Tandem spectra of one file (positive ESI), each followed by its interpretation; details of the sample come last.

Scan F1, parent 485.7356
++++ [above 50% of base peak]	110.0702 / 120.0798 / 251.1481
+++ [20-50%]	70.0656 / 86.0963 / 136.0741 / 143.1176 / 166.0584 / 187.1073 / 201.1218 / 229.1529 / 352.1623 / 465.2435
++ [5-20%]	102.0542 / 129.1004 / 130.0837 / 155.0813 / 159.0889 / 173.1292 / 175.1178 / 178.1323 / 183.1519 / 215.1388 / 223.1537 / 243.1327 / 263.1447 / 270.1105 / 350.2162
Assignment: Fragments with one fitting formula: 143.1176 C7H15N2O+, 110.0702 C5H8N3+, 102.0542 C4H8NO2+, 86.0963 C5H12N+. Possible markers: 110.0702 (histidine immonium), 86.0963 (leucine or isoleucine immonium). Formula: undetermined. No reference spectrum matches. Eluted at 198 s.

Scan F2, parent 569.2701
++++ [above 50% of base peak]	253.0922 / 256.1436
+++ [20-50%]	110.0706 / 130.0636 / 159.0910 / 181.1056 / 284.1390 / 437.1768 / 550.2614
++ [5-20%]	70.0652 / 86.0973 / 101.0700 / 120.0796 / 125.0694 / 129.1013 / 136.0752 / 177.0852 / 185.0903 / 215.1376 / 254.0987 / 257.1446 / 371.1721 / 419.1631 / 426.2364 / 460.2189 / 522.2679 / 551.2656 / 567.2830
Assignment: Fragments with one fitting formula: 159.0910 C10H11N2+, 136.0752 C8H10NO+, 130.0636 C9H8N+, 110.0706 C5H8N3+, 101.0700 C4H9N2O+, 70.0652 C4H8N+. Possible markers: 159.0910 (tryptophan immonium), 136.0752 (tyrosine immonium), 130.0636 (indole methylene). Tentative formulas, best first: C27H41N2O11+ (score 0.08, explains 81%). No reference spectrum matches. Eluted at 199 s.

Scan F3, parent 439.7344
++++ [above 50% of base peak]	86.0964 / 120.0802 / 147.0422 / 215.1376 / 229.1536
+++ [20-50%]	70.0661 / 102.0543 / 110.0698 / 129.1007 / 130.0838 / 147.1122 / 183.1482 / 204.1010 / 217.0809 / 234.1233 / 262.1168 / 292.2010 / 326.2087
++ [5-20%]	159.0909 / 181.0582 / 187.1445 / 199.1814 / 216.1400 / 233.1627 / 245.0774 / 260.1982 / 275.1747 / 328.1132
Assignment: Fragments with one fitting formula: 159.0909 C10H11N2+, 147.1122 C6H15N2O2+, 110.0698 C5H8N3+, 102.0543 C4H8NO2+, 86.0964 C5H12N+. Possible markers: 110.0698 (histidine immonium), 86.0964 (leucine or isoleucine immonium). Formula: undetermined. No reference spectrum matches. Eluted at 200 s.

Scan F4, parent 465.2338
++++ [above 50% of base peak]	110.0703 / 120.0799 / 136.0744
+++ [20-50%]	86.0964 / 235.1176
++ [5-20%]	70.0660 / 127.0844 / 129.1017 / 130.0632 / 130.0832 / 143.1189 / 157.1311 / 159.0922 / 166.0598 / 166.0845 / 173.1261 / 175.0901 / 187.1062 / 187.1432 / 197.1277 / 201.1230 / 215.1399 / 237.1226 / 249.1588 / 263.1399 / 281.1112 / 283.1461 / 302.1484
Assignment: Tentative composition C22H33N4O7+. Eluted at 203 s.
Peak assignments: 302.1484: C16H20N3O3+ (C6H13NO4 lost) | 281.1112: C13H17N2O5+ (C9H16N2O2 lost) | 249.1588: C14H21N2O2+ | 237.1226: C12H17N2O3+ | 235.1176: C11H15N4O2+ | 215.1399: C13H17N3+• | 201.1230: C9H17N2O3+ | 197.1277: C10H17N2O2+ | 187.1432: C9H19N2O2+ | 187.1062: C8H15N2O3+ | 166.0845: C9H12NO2+ | 166.0598: C7H8N3O2+ | 136.0744: C8H10NO+ | 110.0703: C5H8N3+ | 86.0964: C5H12N+

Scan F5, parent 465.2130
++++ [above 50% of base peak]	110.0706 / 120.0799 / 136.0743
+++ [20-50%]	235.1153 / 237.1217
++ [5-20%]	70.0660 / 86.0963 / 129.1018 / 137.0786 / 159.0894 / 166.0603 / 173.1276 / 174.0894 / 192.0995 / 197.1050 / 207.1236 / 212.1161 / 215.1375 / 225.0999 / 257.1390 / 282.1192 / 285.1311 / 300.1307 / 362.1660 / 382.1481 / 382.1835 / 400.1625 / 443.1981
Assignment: Fragments with one fitting formula: 173.1276 C8H17N2O2+, 110.0706 C5H8N3+, 86.0963 C5H12N+. Possible markers: 110.0706 (histidine immonium). Tentative formulas, best first: C25H29N4O5+ (score 0.40, explains 88%). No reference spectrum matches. Eluted at 204 s.

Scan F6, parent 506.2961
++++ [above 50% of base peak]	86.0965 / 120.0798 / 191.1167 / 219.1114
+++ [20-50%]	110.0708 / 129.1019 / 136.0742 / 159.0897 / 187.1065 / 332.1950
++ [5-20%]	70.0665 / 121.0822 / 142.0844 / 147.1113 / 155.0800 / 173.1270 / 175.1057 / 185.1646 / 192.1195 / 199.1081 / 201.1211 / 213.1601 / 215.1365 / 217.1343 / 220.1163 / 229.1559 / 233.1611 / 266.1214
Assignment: Fragments with one fitting formula: 147.1113 C6H15N2O2+, 86.0965 C5H12N+. Possible markers: 86.0965 (leucine or isoleucine immonium). Formula: undetermined. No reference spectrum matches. Eluted at 204 s.

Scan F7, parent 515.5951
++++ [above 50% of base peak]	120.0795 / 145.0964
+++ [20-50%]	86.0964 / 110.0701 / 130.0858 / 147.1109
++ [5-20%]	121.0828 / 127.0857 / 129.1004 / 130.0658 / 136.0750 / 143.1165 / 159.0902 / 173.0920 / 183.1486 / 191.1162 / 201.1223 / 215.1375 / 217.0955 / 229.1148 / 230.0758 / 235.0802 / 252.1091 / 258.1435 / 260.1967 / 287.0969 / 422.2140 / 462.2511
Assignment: Fragments with one fitting formula: 159.0902 C10H11N2+, 145.0964 C6H13N2O2+, 136.0750 C8H10NO+, 130.0858 C6H12NO2+, 127.0857 C6H11N2O+, 110.0701 C5H8N3+, 86.0964 C5H12N+. Possible markers: 136.0750 (tyrosine immonium), 110.0701 (histidine immonium), 86.0964 (leucine or isoleucine immonium). Formula: undetermined. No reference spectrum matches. Eluted at 206 s.

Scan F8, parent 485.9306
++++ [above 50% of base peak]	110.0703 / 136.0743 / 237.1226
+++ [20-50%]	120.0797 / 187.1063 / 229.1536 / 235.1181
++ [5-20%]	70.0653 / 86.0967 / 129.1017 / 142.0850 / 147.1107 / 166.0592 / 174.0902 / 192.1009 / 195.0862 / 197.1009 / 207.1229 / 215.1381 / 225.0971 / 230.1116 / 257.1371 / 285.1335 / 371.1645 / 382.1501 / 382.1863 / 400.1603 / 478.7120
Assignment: Fragments with one fitting formula: 110.0703 C5H8N3+, 86.0967 C5H12N+, 70.0653 C4H8N+. Possible markers: 110.0703 (histidine immonium). Formula: undetermined. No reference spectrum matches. Eluted at 206 s.

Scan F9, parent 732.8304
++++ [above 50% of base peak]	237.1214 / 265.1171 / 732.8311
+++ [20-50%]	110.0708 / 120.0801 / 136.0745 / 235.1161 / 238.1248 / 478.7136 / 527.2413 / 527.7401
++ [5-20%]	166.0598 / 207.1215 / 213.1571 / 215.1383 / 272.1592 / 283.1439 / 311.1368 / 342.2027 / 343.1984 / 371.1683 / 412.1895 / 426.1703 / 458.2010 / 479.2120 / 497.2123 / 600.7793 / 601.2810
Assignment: Formula: undetermined. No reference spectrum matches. Eluted at 206 s.

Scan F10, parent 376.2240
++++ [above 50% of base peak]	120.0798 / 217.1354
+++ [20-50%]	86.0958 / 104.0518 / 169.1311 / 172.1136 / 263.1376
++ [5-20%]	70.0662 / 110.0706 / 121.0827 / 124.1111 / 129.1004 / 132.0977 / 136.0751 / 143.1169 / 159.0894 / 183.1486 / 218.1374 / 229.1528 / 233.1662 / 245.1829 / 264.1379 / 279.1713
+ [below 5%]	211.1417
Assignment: Fragments with one fitting formula: 143.1169 C7H15N2O+, 136.0751 C8H10NO+, 124.1111 C8H14N+, 110.0706 C5H8N3+, 86.0958 C5H12N+. Possible markers: 110.0706 (histidine immonium), 86.0958 (leucine or isoleucine immonium). Formula: undetermined. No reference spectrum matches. Eluted at 207 s.

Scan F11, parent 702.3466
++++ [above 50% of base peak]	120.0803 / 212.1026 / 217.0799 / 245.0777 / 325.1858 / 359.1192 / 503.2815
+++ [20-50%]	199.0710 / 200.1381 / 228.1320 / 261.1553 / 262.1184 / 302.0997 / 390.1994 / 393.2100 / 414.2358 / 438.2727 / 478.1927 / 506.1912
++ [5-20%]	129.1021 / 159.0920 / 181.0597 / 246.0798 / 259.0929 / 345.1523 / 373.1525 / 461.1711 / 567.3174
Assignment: Formula: undetermined. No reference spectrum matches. Eluted at 209 s.

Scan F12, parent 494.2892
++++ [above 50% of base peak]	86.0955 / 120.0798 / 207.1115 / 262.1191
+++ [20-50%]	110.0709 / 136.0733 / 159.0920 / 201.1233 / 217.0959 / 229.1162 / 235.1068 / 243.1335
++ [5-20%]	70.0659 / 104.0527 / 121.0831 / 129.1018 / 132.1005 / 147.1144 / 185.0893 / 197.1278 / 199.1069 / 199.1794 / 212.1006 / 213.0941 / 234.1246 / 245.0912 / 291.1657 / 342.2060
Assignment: Fragments with one fitting formula: 86.0955 C5H12N+. Possible markers: 86.0955 (leucine or isoleucine immonium). Formula: undetermined. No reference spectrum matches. Eluted at 210 s.

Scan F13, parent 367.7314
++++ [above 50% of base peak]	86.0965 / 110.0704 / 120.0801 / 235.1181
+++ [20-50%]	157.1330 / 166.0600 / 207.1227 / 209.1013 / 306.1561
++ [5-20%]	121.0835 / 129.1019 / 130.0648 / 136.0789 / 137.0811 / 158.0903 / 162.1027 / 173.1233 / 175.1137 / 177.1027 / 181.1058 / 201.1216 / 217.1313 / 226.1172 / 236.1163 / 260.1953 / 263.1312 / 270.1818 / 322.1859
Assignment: Fragments with one fitting formula: 157.1330 C8H17N2O+, 130.0648 C9H8N+, 110.0704 C5H8N3+, 86.0965 C5H12N+. Possible markers: 110.0704 (histidine immonium), 86.0965 (leucine or isoleucine immonium). Formula: undetermined. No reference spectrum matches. Eluted at 211 s.

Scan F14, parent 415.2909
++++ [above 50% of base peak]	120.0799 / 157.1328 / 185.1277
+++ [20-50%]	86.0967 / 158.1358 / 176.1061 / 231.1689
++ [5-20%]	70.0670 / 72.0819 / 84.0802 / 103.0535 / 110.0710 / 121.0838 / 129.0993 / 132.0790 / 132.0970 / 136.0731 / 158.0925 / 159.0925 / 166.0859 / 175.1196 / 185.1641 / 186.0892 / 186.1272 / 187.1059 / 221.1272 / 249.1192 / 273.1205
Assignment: Tentative composition C20H39N4O5+. Eluted at 211 s.
Peak assignments: 231.1689: C11H23N2O3+ (C9H16N2O2 lost) | 221.1272: C12H17N2O2+ (C8H22N2O3 lost) | 187.1059: C8H15N2O3+ | 186.1272: C13H16N+ | 185.1641: C10H21N2O+ | 185.1277: C9H17N2O2+ | 176.1061: C11H14NO+ | 166.0859: C9H12NO2+ | 157.1328: C8H17N2O+ | 132.0790: C9H10N+ | 110.0710: C5H8N3+ | 103.0535: C8H7+ | 86.0967: C5H12N+ | 84.0802: C5H10N+

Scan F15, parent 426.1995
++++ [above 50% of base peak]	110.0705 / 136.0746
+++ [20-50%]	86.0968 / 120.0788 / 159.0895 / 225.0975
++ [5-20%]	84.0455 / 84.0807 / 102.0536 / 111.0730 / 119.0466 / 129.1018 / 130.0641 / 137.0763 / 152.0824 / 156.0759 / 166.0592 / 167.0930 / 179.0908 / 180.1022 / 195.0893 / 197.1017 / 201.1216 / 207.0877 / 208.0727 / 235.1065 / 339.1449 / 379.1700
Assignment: Fragments with one fitting formula: 156.0759 C6H10N3O2+, 130.0641 C9H8N+, 110.0705 C5H8N3+, 102.0536 C4H8NO2+, 84.0807 C5H10N+. Possible markers: 110.0705 (histidine immonium). Formula: undetermined. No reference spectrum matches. Eluted at 213 s.

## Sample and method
Source: Mus musculus
Instrument: impact
This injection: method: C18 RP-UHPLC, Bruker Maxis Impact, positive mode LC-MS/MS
